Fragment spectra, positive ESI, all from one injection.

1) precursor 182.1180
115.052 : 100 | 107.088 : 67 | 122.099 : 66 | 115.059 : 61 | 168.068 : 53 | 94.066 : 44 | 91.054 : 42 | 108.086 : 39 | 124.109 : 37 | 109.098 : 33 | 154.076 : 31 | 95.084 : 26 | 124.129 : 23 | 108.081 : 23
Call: Ion formula probably C10H16NO2+. Much of the strong signal is not assigned to this ion. tR 3.2 min.

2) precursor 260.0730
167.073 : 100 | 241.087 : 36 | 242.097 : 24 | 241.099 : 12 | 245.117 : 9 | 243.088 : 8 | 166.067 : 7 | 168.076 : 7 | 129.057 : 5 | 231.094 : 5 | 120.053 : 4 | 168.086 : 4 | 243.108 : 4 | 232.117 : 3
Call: Likely calcium adduct ion: CaC14H15NNa+. Confidence 0.56. tR 7.7 min.

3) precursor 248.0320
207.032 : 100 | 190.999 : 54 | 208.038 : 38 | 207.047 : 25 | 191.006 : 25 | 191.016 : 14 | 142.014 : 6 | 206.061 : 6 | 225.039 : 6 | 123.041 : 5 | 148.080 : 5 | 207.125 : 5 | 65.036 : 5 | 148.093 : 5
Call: Reads as siloxane background ion. Confidence 0.95. tR 13.7 min.

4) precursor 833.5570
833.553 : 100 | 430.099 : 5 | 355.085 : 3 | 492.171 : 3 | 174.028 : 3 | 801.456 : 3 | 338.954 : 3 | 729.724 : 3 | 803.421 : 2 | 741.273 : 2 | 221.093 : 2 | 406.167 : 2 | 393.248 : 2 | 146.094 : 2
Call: Ion formula probably C42H82NaO14+. This ion alone may not settle the call. tR 11.9 min.

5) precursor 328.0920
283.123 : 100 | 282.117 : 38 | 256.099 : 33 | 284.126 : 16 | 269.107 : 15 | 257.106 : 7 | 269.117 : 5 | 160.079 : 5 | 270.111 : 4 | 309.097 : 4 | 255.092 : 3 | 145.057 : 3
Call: Reads as metal adduct ion. Confidence 0.52. tR 6.0 min.

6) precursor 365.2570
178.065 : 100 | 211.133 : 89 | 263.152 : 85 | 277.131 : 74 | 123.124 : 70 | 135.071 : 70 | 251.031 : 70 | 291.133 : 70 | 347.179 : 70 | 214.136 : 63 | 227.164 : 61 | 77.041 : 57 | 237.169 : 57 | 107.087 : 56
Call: Ion formula probably C24H33N2O+. tR 11.8 min.

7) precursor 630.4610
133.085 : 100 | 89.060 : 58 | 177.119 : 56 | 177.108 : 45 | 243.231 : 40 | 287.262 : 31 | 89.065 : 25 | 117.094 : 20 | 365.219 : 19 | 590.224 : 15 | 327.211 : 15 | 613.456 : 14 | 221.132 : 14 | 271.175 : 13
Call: Ion formula probably C34H64NO9+. Confidence 0.54. tR 10.1 min.
Assigned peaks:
- 365.219 = C17H33O8+
- 327.211 = C25H27+
- 243.231 = C15H31O2+
- 221.132 = C17H17+

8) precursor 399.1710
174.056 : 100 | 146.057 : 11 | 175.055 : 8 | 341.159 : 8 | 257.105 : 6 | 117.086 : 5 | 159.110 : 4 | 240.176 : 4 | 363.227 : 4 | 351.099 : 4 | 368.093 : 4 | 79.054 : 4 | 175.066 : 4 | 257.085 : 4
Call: Ion formula probably C25H23N2O3+. Confidence 0.64. tR 4.8 min.
Assigned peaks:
- 174.056 = C10H8NO2+
Ranked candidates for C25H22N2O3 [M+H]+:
- N,N-dibenzyl-2-(4-hydroxy-2-oxo-1H-quinolin-3-yl)acetamide, O=C(Cc1c(O)c2ccccc2[nH]c1=O)N(Cc1ccccc1)Cc1ccccc1: 0.38
- none of these: 0.62

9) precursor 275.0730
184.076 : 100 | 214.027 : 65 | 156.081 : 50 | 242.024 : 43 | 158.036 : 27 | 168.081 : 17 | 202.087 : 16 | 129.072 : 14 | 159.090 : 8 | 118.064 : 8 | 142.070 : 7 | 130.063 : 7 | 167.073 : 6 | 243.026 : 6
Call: Likely calcium adduct ion: CaC12H15N2O3+. Confidence 0.58. tR 3.4 min.

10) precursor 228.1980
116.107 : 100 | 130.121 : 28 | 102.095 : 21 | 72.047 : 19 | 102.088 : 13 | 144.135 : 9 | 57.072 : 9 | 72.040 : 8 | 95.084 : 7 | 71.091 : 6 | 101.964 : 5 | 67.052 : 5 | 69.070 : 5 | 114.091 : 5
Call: Ion formula probably C13H26NO2+. Confidence 0.54. tR 9.9 min.
Assigned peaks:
- 130.121 = C7H16NO+ (loss of C6H10O)
- 116.107 = C6H14NO+
- 114.091 = C6H12NO+
- 95.084 = C7H11+
- 69.070 = C5H9+

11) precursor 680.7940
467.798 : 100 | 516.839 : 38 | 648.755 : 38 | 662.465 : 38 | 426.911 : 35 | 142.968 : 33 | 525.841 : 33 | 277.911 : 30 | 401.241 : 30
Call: Reads as inorganic or metal-containing ion. Confidence 0.65. tR 15.4 min.

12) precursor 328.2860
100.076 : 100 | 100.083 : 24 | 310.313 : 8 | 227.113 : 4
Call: Ion C19H38NO3+, likely [M+H]+ of C19H37NO3; structure open. Confidence 0.78. tR 8.9 min.
Assigned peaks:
- 100.076 = C5H10NO+
Ranked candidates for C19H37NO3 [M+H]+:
- 2-(tetradecanoylamino)pentanoic acid, CCCCCCCCCCCCCC(=O)NC(CCC)C(=O)O: 0.05
- 4-hydroxy-1-tetradecylpyrrolidine-2-carboxylic acid, CCCCCCCCCCCCCCN1CC(O)CC1C(=O)O: 0.04
- Val-C14:0, CCCCCCCCCCCCCC(=O)NC(C(=O)O)C(C)C: 0.03
- none of these: 0.88

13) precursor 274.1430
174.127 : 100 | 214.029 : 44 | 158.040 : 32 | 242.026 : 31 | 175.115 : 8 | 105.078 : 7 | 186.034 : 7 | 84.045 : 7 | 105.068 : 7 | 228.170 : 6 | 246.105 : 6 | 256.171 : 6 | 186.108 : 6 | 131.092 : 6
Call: Ion formula probably C16H20NO3+. tR 4.7 min.

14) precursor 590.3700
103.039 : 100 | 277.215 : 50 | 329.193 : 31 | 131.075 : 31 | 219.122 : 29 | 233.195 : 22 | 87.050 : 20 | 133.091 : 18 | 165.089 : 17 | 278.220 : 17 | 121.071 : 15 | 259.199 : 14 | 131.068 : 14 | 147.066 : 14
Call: Ion formula probably C33H52NO8+. Confidence 0.57. tR 9.6 min.
Assigned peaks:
- 329.193 = C17H29O6+
- 277.215 = C18H29O2+
- 219.122 = C10H19O5+
- 147.066 = C6H11O4+
- 103.039 = C4H7O3+

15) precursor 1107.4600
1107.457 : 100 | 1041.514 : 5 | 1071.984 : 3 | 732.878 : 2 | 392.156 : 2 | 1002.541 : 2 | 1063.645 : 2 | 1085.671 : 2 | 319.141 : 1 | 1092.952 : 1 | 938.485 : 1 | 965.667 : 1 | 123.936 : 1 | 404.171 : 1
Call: Ion formula probably C52H76NaO24+. This scan alone may not settle the call. tR 11.2 min.

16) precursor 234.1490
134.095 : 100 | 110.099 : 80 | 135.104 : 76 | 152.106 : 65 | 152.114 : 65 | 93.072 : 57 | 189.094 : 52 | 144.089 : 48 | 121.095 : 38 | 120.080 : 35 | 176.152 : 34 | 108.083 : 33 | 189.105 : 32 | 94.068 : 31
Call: Ion formula probably C14H20NO2+. Much of the strong signal is not assigned to this ion. tR 4.1 min.

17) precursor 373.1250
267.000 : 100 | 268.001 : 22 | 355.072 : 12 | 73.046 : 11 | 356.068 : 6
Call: Reads as siloxane background ion. Confidence 0.95. tR 11.2 min.

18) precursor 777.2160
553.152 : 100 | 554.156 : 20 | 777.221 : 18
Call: [M+Na]+ of C34H42O19; a weak lead is COc1cc(C=CC(=O)OC2OC(COC3OC(CO)C(O)C(O)C3O)C(OC(=O)C=Cc3cc(OC)c(O)c(OC)c3)C(O)C2O)cc(OC)c1O or something close to it. Class: Cinnamic acids and derivatives. Confidence 0.52. tR 4.6 min.
Ranked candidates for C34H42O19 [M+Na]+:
- 1,2-Disinapoylgentiobiose, COc1cc(C=CC(=O)OC2OC(COC3OC(CO)C(O)C(O)C3O)C(O)C(O)C2OC(=O)C=Cc2cc(OC)c(O)c(OC)c2)cc(OC)c1O: 0.21
- Sibiricose A4, COc1cc(C=CC(=O)OC2C(CO)OC(OC3(CO)OC(CO)C(O)C3OC(=O)C=Cc3cc(OC)c(O)c(OC)c3)C(O)C2O)cc(OC)c1O: 0.07
- COc1cc(C=CC(=O)OCC2OC(OCC3OC(OC(=O)C=Cc4cc(OC)c(O)c(OC)c4)C(O)C(O)C3O)C(O)C(O)C2O)cc(OC)c1O: 0.06
- COc1cc(C=CC(=O)OC2OC(COC3OC(CO)C(O)C(O)C3O)C(OC(=O)C=Cc3cc(OC)c(O)c(OC)c3)C(O)C2O)cc(OC)c1O: 0.04
- 3',6-Disinapoylsucrose, COc1cc(C=CC(=O)OCC2OC(OC3(CO)OC(CO)C(O)C3OC(=O)C=Cc3cc(OC)c(O)c(OC)c3)C(O)C(O)C2O)cc(OC)c1O: 0.04
- none of these: 0.58

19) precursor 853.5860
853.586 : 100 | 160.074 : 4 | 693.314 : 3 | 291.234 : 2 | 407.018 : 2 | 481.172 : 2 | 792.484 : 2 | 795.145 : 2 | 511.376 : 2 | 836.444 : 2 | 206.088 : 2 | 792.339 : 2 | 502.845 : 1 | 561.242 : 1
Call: Ion formula probably C42H86NaO15+. This ion alone may not settle the call. tR 10.5 min.

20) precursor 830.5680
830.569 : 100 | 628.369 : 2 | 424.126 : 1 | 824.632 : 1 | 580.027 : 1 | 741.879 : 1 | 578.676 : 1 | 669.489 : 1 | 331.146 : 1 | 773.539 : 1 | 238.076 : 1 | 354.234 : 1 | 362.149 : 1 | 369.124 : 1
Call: Ion formula probably C48H81NO8P+. tR 5.6 min.

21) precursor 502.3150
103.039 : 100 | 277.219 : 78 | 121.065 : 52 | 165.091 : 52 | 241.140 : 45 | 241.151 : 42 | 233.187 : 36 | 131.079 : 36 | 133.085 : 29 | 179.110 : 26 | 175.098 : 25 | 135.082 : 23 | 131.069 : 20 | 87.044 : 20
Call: Ion formula probably C29H44NO6+. The call may need more than this one scan. tR 9.5 min.

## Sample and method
Source given for the study: cover crops
Preparation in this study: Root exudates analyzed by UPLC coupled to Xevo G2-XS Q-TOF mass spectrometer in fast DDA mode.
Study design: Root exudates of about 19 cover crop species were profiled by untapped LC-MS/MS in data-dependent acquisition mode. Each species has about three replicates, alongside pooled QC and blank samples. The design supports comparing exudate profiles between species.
Material: root exudate
Dataset: CoverCrop RootExudates LCMS/MS DDA
